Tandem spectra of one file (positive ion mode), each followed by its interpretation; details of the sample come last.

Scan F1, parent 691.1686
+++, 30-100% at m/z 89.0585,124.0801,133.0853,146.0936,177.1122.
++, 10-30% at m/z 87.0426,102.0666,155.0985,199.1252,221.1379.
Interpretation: No confident formula. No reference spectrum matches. It comes off at 276 s.

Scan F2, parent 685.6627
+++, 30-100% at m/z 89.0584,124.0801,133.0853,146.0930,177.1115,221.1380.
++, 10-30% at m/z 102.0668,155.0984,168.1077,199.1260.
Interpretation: No confident formula. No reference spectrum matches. It comes off at 276 s.

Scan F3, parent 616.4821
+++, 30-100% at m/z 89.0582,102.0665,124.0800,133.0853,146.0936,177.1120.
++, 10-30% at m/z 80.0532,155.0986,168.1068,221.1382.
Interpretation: No confident formula. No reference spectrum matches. It comes off at 277 s.

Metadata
Species: Homo sapiens
Acquired on: maXis
Study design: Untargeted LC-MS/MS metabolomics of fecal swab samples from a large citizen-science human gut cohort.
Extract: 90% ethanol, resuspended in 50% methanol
Clinical group: unhealthy (not otherwise specified)
Material: feces
Dataset: AmericanGut3K dataset
Keywords: Fecal
